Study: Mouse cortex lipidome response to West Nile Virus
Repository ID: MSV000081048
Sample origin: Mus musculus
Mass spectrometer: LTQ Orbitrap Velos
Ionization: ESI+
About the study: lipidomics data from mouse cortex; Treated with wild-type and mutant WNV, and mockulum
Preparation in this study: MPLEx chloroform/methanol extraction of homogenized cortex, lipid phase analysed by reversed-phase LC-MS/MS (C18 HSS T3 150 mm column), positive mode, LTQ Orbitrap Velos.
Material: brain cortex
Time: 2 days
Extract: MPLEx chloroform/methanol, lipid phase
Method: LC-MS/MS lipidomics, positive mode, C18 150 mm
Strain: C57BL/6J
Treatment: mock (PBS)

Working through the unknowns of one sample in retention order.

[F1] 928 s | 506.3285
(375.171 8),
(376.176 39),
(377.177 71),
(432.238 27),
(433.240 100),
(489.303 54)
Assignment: Neutral losses: NH3 to 489.303.

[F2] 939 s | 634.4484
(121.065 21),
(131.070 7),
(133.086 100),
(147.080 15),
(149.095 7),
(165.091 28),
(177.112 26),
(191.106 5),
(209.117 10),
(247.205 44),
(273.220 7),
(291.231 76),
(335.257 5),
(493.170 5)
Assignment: Tentatively Nonoxynol-9, CCCCCCCCCc1ccc(OCCOCCOCCOCCOCCOCCOCCOCCOCCO)cc1 (C33H60O10, [M+NH4]+).
Chance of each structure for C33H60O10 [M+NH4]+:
Nonoxynol-9, CCCCCCCCCc1ccc(OCCOCCOCCOCCOCCOCCOCCOCCOCCO)cc1 (0.66)
CCC(C)CC(C)(CC)c1ccc(OCCOCCOCCOCCOCCOCCOCCOCCOCCO)cc1 (0.06)
CCC(C)CCC(CC)c1ccc(OCCOCCOCCOCCOCCOCCOCCOCCOCCO)cc1 (0.05)
CCCCCCC(C)(C)c1ccc(OCCOCCOCCOCCOCCOCCOCCOCCOCCO)cc1 (0.04)
something else (0.19)

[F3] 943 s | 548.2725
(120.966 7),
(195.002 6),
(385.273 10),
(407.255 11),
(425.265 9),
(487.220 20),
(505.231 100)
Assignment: Likely the lipid LPE 22:6 (C27H44NO7P, [M+Na]+).

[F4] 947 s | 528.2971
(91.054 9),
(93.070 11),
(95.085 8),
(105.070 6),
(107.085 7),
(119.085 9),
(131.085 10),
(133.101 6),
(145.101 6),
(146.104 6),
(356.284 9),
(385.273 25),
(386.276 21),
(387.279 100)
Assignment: Best ion formula, uncertain: C27H45NO7P+. The selected precursor is its M+2 isotope peak.

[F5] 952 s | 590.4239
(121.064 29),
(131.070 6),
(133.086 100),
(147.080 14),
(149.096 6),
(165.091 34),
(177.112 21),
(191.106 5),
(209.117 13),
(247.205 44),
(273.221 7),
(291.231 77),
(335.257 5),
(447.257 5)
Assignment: Fragments: 291.231 C19H31O2+, 247.205 C17H27O+. Tentatively CCCCCCCCCc1ccc(OCCOCCOCCOCCOCCOCCOCCOCCO)cc1 or a related isomer (C31H56O9, [M+NH4]+).
Chance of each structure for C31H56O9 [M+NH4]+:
CCCCCCCCCc1ccc(OCCOCCOCCOCCOCCOCCOCCOCCO)cc1 (0.32)
CCCCCCC(C)(C)c1ccc(OCCOCCOCCOCCOCCOCCOCCOCCO)cc1 (0.06)
CCC(C)CCC(CC)c1ccc(OCCOCCOCCOCCOCCOCCOCCOCCO)cc1 (0.04)
CCCCC(CCCC)c1ccc(OCCOCCOCCOCCOCCOCCOCCOCCO)cc1 (0.04)
CCCCCC(C)(CC)c1ccc(OCCOCCOCCOCCOCCOCCOCCOCCO)cc1 (0.03)
something else (0.51)

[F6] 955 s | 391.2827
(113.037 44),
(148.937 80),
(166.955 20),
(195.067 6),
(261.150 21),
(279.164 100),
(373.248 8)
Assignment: Best ion formula, uncertain: C24H39O4+. Much of the strong signal is not assigned to this ion.

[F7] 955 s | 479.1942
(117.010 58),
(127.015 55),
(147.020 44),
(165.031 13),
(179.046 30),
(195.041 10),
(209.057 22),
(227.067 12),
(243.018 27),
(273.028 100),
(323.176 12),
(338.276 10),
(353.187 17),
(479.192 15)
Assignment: Peaks explained: 273.028 C7H15O7P2+, 127.015 C2H8O4P+. Ion C21H37O8P2+, likely [M+H]+ of C21H36O8P2; structure open.
Chance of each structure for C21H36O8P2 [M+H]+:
COP(=O)(OC)OCC1(CO)COP(Oc2ccc(C(C)(C)C)cc2C(C)(C)C)OC1 (in silico) (0.13)
something else (0.87)

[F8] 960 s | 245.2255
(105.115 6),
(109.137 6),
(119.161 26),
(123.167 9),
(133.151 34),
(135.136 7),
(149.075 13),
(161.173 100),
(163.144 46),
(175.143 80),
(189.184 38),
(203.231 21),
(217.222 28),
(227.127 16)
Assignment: Ion formula C18H29+; adduct and structure open. A better scan would help confirm this. Much of the strong signal is not assigned to this ion.

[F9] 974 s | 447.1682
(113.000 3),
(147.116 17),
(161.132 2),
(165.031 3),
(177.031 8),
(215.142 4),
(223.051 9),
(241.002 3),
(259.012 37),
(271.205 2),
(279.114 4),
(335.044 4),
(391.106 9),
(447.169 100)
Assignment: Tentative formulas, best first: C20H33O7P2+ (98% of fragment height). Neutral losses: C4H8 to 391.106. By mass alone: 161.132 C12H17+, 147.116 C11H15+.

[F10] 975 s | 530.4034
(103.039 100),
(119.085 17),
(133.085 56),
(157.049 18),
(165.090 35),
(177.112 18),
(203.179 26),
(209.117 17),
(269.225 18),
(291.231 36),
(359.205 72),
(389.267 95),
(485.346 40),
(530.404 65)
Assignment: Ion C29H56NO7+, likely [M+NH4]+ of C29H52O7; structure open.
Chance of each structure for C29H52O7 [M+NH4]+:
CCCCCCCCCc1ccc(OCCOCCOCCOCCOCCOCCOCC)cc1 (0.07)
CCCCCCCCCCCc1ccc(OCCOCCOCCOCCOCCOCCO)cc1 (in silico) (0.03)
CC(C)OCCOCCOCCOCCOCCOCCOc1ccc(C(C)(C)CC(C)(C)C)cc1 (in silico) (0.03)
something else (0.87)

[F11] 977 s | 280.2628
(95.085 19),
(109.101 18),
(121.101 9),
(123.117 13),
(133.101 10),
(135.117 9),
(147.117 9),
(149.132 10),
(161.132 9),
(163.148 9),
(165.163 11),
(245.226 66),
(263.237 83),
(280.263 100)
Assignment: Assigned ions: 263.237 C18H31O+, 245.226 C18H29+, 165.163 C12H21+, 123.117 C9H15+, 109.101 C8H13+, 95.085 C7H11+. Tentatively the lipid FA 18:2 amide (C18H33NO, [M+H]+).

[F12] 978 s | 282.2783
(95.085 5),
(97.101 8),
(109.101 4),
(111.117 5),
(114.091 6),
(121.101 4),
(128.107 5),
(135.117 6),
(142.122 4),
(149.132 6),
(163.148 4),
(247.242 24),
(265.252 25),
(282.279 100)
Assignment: Assigned ions: 265.252 C18H33O+, 247.242 C18H31+, 97.101 C7H13+. Tentatively the lipid FA 18:1 amide (C18H35NO, [M+H]+).

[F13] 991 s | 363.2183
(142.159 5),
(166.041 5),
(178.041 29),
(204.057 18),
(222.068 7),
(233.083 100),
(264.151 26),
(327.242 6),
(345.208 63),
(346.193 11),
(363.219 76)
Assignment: Fragment formulas: 346.193 C21H29ClNO+, 345.208 C21H30ClN2+, 264.151 C16H23ClN+, 233.083 C13H14ClN2+, 204.057 C12H11ClN+, 178.041 C10H9ClN+. Ion C21H32ClN2O+, likely [M+H]+ of C21H31ClN2O; structure open.

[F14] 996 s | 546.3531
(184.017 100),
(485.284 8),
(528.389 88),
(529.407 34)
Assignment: Ion formula C28H53NO7P+; adduct and structure open. A better scan would help confirm this. Much of the strong signal is not assigned to this ion.

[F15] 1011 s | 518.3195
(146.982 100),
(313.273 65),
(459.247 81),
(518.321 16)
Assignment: Assigned ions: 459.247 C21H41NaO7P+, 313.273 C19H37O3+, 146.982 C2H5NaO4P+. Tentatively the lipid LPC 16:0 (C24H50NO7P, [M+Na]+).
